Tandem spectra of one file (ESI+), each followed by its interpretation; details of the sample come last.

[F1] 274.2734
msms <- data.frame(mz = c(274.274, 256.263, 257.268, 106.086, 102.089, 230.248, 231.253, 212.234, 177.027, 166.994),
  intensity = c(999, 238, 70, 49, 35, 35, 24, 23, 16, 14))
C16H36NO2+; most likely C16H35NO2 as [M+H]+. No structure assigned. Confidence 0.89. tR 2.0 min.
Peak formulas, by exact mass: 106.086 C4H12NO2+; 230.248 C14H32NO+; 256.263 C16H34NO+; 274.274 precursor

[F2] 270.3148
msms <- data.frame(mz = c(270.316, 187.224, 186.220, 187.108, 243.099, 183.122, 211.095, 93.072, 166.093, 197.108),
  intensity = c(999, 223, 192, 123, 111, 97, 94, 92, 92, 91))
Best ion formula, uncertain: C18H40N+. tR 2.3 min.

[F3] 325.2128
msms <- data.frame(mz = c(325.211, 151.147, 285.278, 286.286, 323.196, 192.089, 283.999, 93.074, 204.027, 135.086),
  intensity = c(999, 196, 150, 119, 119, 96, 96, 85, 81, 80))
Composition C20H30NaO2+; not identified further. This ion alone may not settle the call. tR 2.5 min.

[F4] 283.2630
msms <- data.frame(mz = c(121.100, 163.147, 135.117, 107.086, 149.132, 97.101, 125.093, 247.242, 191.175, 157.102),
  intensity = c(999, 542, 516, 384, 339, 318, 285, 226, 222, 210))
Composition C18H35O2+; not identified further. A better scan would help confirm this. Confidence 0.97. tR 2.6 min.
Peak formulas, by exact mass: 97.101 C7H13+; 107.086 C8H11+; 121.100 C9H13+; 135.117 C10H15+; 149.132 C11H17+; 247.242 C18H31+

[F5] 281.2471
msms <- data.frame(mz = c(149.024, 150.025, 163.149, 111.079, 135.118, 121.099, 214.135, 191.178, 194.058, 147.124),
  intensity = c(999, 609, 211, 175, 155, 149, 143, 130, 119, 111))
By mass alone: 135.118 C10H15+. tR 2.7 min.

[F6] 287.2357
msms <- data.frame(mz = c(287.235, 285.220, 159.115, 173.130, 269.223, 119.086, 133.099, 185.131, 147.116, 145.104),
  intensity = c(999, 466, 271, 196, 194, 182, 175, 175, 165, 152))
Composition C20H31O+; not identified further. Confidence 1.00. tR 2.9 min.
Peak formulas, by exact mass: 119.086 C9H11+; 133.099 C10H13+; 147.116 C11H15+; 159.115 C12H15+; 185.131 C14H17+; 287.235 precursor

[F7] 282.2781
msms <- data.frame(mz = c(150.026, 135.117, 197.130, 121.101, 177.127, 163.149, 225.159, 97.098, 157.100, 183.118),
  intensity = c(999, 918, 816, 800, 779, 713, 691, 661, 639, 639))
Best ion formula, uncertain: C18H36NO+. A better scan would help confirm this. Some main peaks are unassigned, so the spectrum may be mixed. tR 2.9 min.

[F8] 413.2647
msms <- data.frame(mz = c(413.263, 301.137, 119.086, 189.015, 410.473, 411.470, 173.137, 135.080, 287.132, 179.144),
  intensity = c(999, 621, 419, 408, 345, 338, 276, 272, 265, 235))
Best ion formula, uncertain: C24H38NaO4+. A better scan would help confirm this. tR 3.0 min.

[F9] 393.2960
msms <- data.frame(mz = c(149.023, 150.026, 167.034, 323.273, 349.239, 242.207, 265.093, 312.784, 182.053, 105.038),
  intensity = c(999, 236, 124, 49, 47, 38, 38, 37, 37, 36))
Best ion formula, uncertain: C22H42NaO4+. A better scan would help confirm this. tR 3.0 min.

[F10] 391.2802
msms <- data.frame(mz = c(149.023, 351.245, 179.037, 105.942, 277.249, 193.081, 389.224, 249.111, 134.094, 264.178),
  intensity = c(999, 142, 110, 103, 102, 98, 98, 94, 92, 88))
Best ion formula, uncertain: C24H39O4+. A better scan would help confirm this. Confidence 0.86. tR 3.1 min.
Peak formulas, by exact mass: 149.023 C8H5O3+; 249.111 C14H17O4+

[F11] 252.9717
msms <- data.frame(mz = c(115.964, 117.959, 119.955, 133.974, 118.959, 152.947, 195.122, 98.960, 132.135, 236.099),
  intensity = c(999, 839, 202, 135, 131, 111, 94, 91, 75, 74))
Reads as inorganic or metal-containing ion. A better scan would help confirm this. Confidence 0.71. tR 3.9 min.

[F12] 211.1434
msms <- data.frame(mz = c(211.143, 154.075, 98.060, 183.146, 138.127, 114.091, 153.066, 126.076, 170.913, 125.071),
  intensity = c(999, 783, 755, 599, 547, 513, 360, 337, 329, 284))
Tentatively Cyclo(proline-leucine), CC(C)CC1NC(=O)C2CCCN2C1=O or a related isomer (C11H18N2O2, [M+H]+). tR 5.1 min.

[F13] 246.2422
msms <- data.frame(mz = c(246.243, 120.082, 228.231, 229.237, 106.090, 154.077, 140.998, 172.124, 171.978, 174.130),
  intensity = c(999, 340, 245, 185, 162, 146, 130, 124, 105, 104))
Best ion formula, uncertain: C14H32NO2+. tR 5.8 min.

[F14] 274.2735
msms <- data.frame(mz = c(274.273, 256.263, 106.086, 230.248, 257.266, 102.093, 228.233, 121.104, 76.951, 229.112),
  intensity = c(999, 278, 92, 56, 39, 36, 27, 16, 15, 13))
C16H36NO2+; most likely C16H35NO2 as [M+H]+. No structure assigned. Confidence 0.79. tR 6.0 min.
Peak formulas, by exact mass: 102.093 C5H12NO+; 106.086 C4H12NO2+; 228.233 C14H30NO+; 230.248 C14H32NO+; 256.263 C16H34NO+; 274.273 precursor
Structure candidates, most likely first: Palmitic acid, CCCCCCCCCCCCCCCC(=O)O as [M+NH4]+: 0.06; Lauryldiethanolamine, CCCCCCCCCCCCN(CCO)CCO as [M+H]+: 0.04; none of these: 0.90

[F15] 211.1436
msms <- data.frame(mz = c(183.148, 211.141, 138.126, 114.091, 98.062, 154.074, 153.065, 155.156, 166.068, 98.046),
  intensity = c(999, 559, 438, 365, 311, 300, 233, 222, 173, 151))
Formula candidates: C11H19N2O2+, score 0.79. If right, neutral C11H18N2O2, [M+H]+. If C11H19N2O2+: main product ions: 183.148 C10H19N2O+, 155.156 C9H19N2+, 153.065 C7H9N2O2+, 138.126 C9H16N+, 114.091 C6H12NO+, 98.062 C5H8NO+. Neutral losses: CO to 183.148. tR 6.2 min.

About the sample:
MS platform: maXis
Study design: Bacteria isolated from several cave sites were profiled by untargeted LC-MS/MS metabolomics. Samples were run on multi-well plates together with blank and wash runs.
Run type: blank
Dataset: Cave Bacteria Metabolic Profiling
